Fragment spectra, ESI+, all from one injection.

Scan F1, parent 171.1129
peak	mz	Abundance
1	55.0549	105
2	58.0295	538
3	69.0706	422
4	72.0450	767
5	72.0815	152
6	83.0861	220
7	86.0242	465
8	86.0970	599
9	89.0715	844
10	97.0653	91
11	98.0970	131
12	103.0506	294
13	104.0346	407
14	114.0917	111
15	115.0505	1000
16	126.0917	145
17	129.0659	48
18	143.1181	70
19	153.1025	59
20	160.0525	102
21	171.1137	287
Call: Likely formula C8H14N2O2 ([M+H]+, ion C8H15N2O2+). (p = 0.82). Eluted at 1.7 min.
Annotated peaks: m/z 55.0549 C4H7+ | m/z 58.0295 C2H4NO+ | m/z 69.0706 C5H9+ | m/z 72.0450 C3H6NO+ (C5H9NO lost) | m/z 72.0815 C4H10N+ (C4H5NO2 lost) | m/z 83.0861 C6H11+ (C2H4N2O2 lost) | m/z 86.0242 C3H4NO2+ (C5H11N lost) | m/z 86.0970 C5H12N+ (C3H3NO2 lost) | m/z 89.0715 C3H9N2O+ (C5H6O lost) | m/z 97.0653 C6H9O+ (C2H6N2O lost) | m/z 98.0970 C6H12N+ (C2H3NO2 lost) | m/z 103.0506 C3H7N2O2+ (C5H8 lost) | m/z 114.0917 C6H12NO+ (C2H3NO lost) | m/z 115.0505 C4H7N2O2+ (C4H8 lost) | m/z 126.0917 C7H12NO+ (CH3NO lost) | m/z 129.0659 C5H9N2O2+ (C3H6 lost) | m/z 143.1181 C7H15N2O+ (CO lost) | m/z 153.1025 C8H13N2O+ (H2O lost) | m/z 171.1137 C8H15N2O2+ precursor

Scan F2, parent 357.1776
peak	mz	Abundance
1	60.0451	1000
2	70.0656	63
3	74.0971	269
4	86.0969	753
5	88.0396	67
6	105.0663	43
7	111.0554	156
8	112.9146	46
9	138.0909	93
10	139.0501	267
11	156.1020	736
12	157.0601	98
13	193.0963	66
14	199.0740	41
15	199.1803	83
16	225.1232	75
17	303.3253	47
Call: Small ions: 156.1020 C8H14NO2+, 139.0501 C6H7N2O2+, 111.0554 C5H7N2O+, 88.0396 C3H6NO2+, 86.0969 C5H12N+, 70.0656 C4H8N+. Eluted at 1.8 min.

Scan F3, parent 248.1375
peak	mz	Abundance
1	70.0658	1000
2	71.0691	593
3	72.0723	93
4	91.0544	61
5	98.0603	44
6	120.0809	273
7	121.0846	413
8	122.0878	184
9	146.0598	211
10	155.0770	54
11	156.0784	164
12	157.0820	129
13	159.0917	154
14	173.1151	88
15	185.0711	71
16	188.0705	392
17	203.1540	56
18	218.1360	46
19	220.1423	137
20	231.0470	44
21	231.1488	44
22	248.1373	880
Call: Precursor loses CO to 220.1423. Small ions: 159.0917 C10H11N2+, 120.0809 C8H10N+, 91.0544 C7H7+. Eluted at 1.8 min.

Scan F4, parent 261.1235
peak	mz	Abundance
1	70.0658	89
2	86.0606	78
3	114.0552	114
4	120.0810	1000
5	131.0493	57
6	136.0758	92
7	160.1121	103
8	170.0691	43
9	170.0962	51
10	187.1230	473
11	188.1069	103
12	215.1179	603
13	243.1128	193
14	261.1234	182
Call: [M+H]+ of C14H16N2O3; probably cyclo(-L-Phe-D-6-Hyp), O=C1C(Cc2ccccc2)N=C(O)C2(O)CCCN12 or a near isomer. Likely class: Carboxylic acids and derivatives. (p = 0.72). Eluted at 1.8 min.
Candidates for C14H16N2O3 [M+H]+, with the chance of each: cyclo(Phe-4-Hyp), O=C1C(Cc2ccccc2)N=C(O)C2CC(O)CN12: 30% | cyclo(-L-Phe-D-6-Hyp), O=C1C(Cc2ccccc2)N=C(O)C2(O)CCCN12: 22% | O=C1NC(Cc2ccccc2)C(=O)N2CCC(O)C12: 8% | 3S-hydroxylcyclo(S-Pro-S-Phe), O=C1NC(Cc2ccccc2)C(=O)N2C(O)CCC12: 6% | something else: 34%
Annotated peaks: m/z 70.0658 C4H8N+ | m/z 86.0606 C4H8NO+ | m/z 114.0552 C5H8NO2+ | m/z 120.0810 C8H10N+ | m/z 131.0493 C9H7O+ | m/z 136.0758 C8H10NO+ | m/z 160.1121 C11H14N+ | m/z 170.0962 C12H12N+ (C2H5NO3 lost) | m/z 187.1230 C12H15N2+ (C2H2O3 lost) | m/z 188.1069 C12H14NO+ (C2H3NO2 lost) | m/z 215.1179 C13H15N2O+ (CH2O2 lost) | m/z 243.1128 C14H15N2O2+ (H2O lost) | m/z 261.1234 C14H17N2O3+ precursor

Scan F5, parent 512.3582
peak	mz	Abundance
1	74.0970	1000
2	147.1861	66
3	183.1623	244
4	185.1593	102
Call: Small ions: 74.0970 C4H12N+. Tentative formulas, best first: C28H50NO7+ (65% of fragment height). Eluted at 1.8 min.

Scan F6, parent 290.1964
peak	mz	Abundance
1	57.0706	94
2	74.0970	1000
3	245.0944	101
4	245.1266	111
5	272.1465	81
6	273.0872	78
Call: Tentative formulas, best first: C14H28NO5+ (45% of fragment height). If right, neutral C14H27NO5, [M+H]+. Assuming C14H28NO5+: assigned ions: 74.0970 C4H12N+, 57.0706 C4H9+. Eluted at 1.8 min.

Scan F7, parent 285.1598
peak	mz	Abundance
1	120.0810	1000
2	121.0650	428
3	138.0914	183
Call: Tentatively 2-amino-N-[2-(4-hydroxyphenyl)ethyl]-3-phenylpropanamide, NC(Cc1ccccc1)C(=O)NCCc1ccc(O)cc1 (C17H20N2O2, [M+H]+). (p = 0.63). Eluted at 1.8 min.
Candidates for C17H20N2O2 [M+H]+, with the chance of each: 2-amino-N-[2-(4-hydroxyphenyl)ethyl]-3-phenylpropanamide, NC(Cc1ccccc1)C(=O)NCCc1ccc(O)cc1: 63% | something else: 37%
Annotated peaks: m/z 120.0810 C8H10N+ | m/z 121.0650 C8H9O+ | m/z 138.0914 C8H12NO+

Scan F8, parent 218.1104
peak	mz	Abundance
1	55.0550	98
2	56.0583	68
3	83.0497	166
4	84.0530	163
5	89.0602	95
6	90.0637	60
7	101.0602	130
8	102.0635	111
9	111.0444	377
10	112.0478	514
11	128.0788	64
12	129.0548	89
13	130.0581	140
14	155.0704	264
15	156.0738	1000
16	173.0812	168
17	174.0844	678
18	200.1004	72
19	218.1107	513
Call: Composition C10H17O5+; not identified further. What was isolated is the M+1 isotope of that ion. Eluted at 1.8 min.

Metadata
Organism: Bacillus subtilis
Treatment: asulam
Dataset: ChemProp2-Xenobiotic Metabolism
